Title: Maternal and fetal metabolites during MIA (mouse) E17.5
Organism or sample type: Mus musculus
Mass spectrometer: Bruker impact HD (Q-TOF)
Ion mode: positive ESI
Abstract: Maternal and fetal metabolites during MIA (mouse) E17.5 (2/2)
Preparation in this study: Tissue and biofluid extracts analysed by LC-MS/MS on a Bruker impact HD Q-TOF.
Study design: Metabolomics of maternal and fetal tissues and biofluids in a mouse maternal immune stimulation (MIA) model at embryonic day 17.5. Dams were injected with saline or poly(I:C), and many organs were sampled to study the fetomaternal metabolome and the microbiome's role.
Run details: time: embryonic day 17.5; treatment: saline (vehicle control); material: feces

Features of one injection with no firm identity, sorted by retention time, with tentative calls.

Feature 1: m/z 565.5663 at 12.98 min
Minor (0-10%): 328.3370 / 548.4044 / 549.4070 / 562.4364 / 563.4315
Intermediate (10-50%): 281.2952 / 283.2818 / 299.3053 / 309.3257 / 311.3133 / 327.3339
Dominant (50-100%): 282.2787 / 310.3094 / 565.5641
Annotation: Likely N-[2-(hexadecanoylamino)ethyl]octadecanamide, CCCCCCCCCCCCCCCCCC(=O)NCCNC(=O)CCCCCCCCCCCCCCC or a close isomer (C36H72N2O2, [M+H]+). A better scan would help confirm this.
Peak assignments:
  565.5641 C36H73N2O2+ precursor
  310.3094 C20H40NO+
  309.3257 C20H41N2+
  299.3053 C18H39N2O+
  282.2787 C18H36NO+
  281.2952 C18H37N2+
Ranked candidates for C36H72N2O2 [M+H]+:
  N-[2-(hexadecanoylamino)ethyl]octadecanamide, CCCCCCCCCCCCCCCCCC(=O)NCCNC(=O)CCCCCCCCCCCCCCC 74%
  none of these 26%

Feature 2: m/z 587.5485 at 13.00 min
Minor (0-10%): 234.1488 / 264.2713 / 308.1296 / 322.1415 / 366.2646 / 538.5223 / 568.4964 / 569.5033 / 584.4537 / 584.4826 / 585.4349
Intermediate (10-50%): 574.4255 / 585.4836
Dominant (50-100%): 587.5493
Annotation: Ion formula probably C36H72N2NaO2+. Another ion of the same compound would help confirm this.

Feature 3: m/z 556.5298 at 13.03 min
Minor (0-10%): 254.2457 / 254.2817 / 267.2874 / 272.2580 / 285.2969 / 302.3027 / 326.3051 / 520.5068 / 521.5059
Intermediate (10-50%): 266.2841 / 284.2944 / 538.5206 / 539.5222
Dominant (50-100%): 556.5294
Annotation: Ion formula C34H70NO4+; adduct and structure open. A better scan would help confirm this.

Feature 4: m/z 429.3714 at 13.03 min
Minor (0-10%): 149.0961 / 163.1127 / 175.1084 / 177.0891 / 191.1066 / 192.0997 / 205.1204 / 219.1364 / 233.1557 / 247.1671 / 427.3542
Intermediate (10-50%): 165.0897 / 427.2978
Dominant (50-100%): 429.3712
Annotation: Ion formula C29H49O2+; adduct and structure open. A better scan would help confirm this.
Peak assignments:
  429.3712 C29H49O2+ precursor
  219.1364 C14H19O2+
  191.1066 C12H15O2+
  165.0897 C10H13O2+
  149.0961 C10H13O+

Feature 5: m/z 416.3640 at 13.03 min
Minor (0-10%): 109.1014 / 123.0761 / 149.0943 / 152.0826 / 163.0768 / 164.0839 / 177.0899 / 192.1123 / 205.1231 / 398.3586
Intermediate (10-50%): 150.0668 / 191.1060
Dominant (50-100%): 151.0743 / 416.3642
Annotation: Candidate ion formulas, none certain: C24H51NO2P+ 0.14.

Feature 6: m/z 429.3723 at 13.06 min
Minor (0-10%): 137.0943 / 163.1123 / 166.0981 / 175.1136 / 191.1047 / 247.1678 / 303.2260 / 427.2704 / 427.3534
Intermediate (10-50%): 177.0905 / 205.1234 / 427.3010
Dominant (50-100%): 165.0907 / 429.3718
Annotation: Ion formula C29H49O2+; adduct and structure open. A better scan would help confirm this.
Peak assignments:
  429.3718 C29H49O2+ precursor
  247.1678 C16H23O2+
  177.0905 C11H13O2+
  165.0907 C10H13O2+

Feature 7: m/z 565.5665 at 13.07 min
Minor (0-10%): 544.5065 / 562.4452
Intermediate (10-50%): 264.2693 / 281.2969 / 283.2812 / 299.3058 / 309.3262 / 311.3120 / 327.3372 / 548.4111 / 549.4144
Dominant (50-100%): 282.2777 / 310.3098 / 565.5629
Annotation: Likely formula C36H72N2O2 ([M+H]+, ion C36H73N2O2+).
Peak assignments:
  327.3372 C20H43N2O+
  310.3098 C20H40NO+
  309.3262 C20H41N2+
  299.3058 C18H39N2O+
  282.2777 C18H36NO+
Ranked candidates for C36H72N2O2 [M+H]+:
  N-[2-(hexadecanoylamino)ethyl]octadecanamide, CCCCCCCCCCCCCCCCCC(=O)NCCNC(=O)CCCCCCCCCCCCCCC 20%
  N-[4-(hexadecanoylamino)butyl]hexadecanamide, CCCCCCCCCCCCCCCC(=O)NCCCCNC(=O)CCCCCCCCCCCCCCC 11%
  none of these 69%

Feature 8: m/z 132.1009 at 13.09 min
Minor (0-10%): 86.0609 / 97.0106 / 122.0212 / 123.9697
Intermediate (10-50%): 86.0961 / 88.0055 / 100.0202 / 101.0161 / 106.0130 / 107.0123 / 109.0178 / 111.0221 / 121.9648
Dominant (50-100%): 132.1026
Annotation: Mass differences fit CH2O2 to 86.0961. Low-mass fragments fit 86.0961 C5H12N+.

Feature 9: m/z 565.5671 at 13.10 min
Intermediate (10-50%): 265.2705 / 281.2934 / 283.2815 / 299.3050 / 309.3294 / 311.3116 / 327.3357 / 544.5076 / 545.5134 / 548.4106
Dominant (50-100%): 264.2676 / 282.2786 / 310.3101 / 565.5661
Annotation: Ion formula probably C36H73N2O2+. A better scan would help confirm this.
Peak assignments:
  565.5661 C36H73N2O2+ precursor
  327.3357 C20H43N2O+
  310.3101 C20H40NO+
  299.3050 C18H39N2O+
  282.2786 C18H36NO+
  281.2934 C18H37N2+
  264.2676 C18H34N+
Ranked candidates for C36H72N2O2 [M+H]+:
  N-[2-(hexadecanoylamino)ethyl]octadecanamide, CCCCCCCCCCCCCCCCCC(=O)NCCNC(=O)CCCCCCCCCCCCCCC 24%
  N-[4-(hexadecanoylamino)butyl]hexadecanamide, CCCCCCCCCCCCCCCC(=O)NCCCCNC(=O)CCCCCCCCCCCCCCC 12%
  none of these 64%

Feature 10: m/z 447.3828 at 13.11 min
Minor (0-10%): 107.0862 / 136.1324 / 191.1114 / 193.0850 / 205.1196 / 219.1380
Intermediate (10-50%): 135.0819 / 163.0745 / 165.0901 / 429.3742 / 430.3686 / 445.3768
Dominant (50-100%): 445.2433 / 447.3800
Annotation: Likely formula C29H50O3 ([M+H]+, ion C29H51O3+).

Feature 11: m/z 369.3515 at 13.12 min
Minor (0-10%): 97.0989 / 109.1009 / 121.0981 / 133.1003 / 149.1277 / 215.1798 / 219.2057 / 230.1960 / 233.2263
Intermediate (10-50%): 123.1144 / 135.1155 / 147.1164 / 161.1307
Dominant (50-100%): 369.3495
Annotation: Ion formula C27H45+; adduct and structure open.

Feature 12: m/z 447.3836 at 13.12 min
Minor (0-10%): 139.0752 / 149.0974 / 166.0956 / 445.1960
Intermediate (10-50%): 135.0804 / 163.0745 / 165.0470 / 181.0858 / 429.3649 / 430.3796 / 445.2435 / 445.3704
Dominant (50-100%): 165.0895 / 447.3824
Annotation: Ion formula C29H51O3+; adduct and structure open. A better scan would help confirm this.
Peak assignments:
  447.3824 C29H51O3+ precursor
  430.3796 C29H50O2+•
  181.0858 C10H13O3+
  165.0895 C10H13O2+
  163.0745 C10H11O2+
  139.0752 C8H11O2+
  135.0804 C9H11O+
Ranked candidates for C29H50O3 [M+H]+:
  Tocopherylquinone, CC1=C(C)C(=O)C(CCC(C)(O)CCCC(C)CCCC(C)CCCC(C)C)=C(C)C1=O 29%
  Cc1c(O)c(C)c2c(c1CO)OC(C)(CCCC(C)CCCC(C)CCCC(C)C)CC2 11%
  Cc1c(C)c2c(c(C)c1O)CCC(C)(CCCC(C)CCCC(C)CCC(O)C(C)C)O2 6%
  Cc1c(C)c2c(c(C)c1O)CCC(C)(CCCC(C)CC(O)CC(C)CCCC(C)C)O2 5%
  13-hydroxy-alpha-tocopherol, Cc1c(C)c2c(c(C)c1O)CCC(C)(CCCC(C)CCCC(C)CCCC(C)CO)O2 5%
  none of these 44%

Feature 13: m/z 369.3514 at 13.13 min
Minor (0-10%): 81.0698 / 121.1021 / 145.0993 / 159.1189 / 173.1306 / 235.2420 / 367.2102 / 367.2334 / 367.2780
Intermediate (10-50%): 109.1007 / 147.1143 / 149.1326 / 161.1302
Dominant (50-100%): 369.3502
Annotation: Ion formula C27H45+; adduct and structure open.

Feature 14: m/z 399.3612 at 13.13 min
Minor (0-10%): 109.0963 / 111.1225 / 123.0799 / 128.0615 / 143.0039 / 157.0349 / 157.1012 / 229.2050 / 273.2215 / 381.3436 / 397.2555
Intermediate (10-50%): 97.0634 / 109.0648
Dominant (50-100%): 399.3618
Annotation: Ion formula probably C28H47O+.

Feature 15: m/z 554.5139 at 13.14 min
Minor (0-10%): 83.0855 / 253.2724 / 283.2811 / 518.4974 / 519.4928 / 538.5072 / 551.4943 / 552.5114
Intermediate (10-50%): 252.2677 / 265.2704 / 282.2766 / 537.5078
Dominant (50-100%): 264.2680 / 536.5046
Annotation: Likely the lipid Cer 34:1;O3 (C34H67NO4, [M+H]+). A better scan would help confirm this.
Peak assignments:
  264.2680 C18H34N+
  252.2677 C17H34N+

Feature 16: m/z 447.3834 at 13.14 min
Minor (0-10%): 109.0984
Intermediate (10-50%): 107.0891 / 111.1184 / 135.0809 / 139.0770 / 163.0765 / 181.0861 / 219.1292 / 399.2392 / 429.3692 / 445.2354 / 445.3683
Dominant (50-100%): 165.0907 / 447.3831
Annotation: Ion formula C29H51O3+; adduct and structure open.

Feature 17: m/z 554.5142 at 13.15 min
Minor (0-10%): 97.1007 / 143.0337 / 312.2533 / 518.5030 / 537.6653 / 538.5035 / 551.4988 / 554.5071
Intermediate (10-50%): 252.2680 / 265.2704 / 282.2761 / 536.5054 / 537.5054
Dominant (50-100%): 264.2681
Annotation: Likely the lipid Cer 34:1;O3 (C34H67NO4, [M+H]+). A better scan would help confirm this.
Peak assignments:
  554.5071 C34H68NO4+ precursor
  264.2681 C18H34N+
  252.2680 C17H34N+

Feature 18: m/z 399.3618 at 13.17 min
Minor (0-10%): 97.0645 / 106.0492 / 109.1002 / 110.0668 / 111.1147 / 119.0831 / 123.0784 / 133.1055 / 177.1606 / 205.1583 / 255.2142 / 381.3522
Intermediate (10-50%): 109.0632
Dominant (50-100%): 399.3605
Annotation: Likely formula C28H46O ([M+H]+, ion C28H47O+).

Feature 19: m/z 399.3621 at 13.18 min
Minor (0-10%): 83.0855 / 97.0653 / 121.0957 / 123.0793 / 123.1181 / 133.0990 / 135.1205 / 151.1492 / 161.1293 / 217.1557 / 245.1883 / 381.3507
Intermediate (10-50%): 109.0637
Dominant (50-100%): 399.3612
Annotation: Likely formula C28H46O ([M+H]+, ion C28H47O+). A better scan would help confirm this.
Peak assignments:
  399.3612 C28H47O+ precursor
  381.3507 C28H45+
  245.1883 C17H25O+
  123.0793 C8H11O+
  109.0637 C7H9O+
  97.0653 C6H9O+
  83.0855 C6H11+
Ranked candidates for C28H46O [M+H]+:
  CCC(C)CCCC(C)C1CCC2C3CCC4=CC(=O)CCC4(C)C3CCC12C 18%
  campest-4-en-3-one, CC(C)C(C)CCC(C)C1CCC2C3CCC4=CC(=O)CCC4(C)C3CCC12C 10%
  CCC(CCCC(C)C)C1CCC2C3CCC4=CC(=O)CCC4(C)C3CCC12C 5%
  CC(C)CCCC(C)C1CCC2C3C(C)CC4=CC(=O)CCC4(C)C3CCC12C 4%
  none of these 63%

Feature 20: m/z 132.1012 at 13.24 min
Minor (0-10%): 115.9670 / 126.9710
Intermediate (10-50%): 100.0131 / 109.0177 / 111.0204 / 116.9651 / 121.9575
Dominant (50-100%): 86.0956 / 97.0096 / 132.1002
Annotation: Tentatively Leucine, CC(C)CC(N)C(=O)O or a related isomer (C6H13NO2, [M+H]+).

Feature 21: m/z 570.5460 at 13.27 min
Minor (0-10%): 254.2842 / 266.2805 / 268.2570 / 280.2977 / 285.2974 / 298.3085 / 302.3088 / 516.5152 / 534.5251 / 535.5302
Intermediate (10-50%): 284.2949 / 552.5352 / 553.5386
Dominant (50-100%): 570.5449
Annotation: A weak lead: Cer 35:0;O3, C35H71NO4, [M+H]+.
Peak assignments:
  570.5449 C35H72NO4+ precursor
  552.5352 C35H70NO3+
  534.5251 C35H68NO2+
  298.3085 C19H40NO+
  284.2949 C18H38NO+
  280.2977 C19H38N+
  254.2842 C17H36N+

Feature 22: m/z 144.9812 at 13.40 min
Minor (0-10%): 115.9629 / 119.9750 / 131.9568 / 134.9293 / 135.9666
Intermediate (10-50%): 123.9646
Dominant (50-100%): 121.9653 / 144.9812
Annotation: Likely inorganic or metal-containing ion.

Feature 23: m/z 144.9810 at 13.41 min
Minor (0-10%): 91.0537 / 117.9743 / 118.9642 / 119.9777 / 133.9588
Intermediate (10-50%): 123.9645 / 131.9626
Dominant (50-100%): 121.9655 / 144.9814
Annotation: Likely inorganic or metal-containing ion.

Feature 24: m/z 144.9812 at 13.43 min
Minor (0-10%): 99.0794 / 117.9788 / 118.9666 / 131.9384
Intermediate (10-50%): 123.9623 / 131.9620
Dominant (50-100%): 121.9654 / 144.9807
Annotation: Likely inorganic or metal-containing ion.

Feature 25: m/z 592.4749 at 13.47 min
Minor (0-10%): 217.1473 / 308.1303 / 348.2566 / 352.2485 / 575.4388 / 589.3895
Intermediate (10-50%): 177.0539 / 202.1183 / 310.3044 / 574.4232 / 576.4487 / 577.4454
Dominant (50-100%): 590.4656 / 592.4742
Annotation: Unknown.

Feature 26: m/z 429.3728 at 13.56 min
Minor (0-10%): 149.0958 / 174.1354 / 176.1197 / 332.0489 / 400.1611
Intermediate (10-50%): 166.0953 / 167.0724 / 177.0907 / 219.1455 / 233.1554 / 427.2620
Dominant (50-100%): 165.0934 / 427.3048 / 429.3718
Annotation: Ion formula C29H49O2+; adduct and structure open. A better scan would help confirm this. Much of the strong signal is not assigned to this ion.

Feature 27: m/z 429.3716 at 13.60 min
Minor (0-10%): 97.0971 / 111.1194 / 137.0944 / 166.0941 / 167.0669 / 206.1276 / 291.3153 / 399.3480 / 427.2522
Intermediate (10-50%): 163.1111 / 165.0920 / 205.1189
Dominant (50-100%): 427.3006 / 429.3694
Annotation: Ion formula probably C29H49O2+.

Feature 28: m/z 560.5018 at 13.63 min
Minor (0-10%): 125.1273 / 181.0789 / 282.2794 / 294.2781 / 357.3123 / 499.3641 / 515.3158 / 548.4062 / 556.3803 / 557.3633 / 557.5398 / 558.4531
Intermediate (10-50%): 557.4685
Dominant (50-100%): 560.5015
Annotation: Ion formula C34H67NNaO3+; adduct and structure open. Another ion of the same compound would help confirm this.

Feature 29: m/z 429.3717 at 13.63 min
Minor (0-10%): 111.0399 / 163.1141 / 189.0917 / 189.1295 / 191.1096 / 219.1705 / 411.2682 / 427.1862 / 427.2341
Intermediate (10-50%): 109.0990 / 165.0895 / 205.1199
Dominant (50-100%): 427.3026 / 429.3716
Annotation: Ion formula probably C29H49O2+.
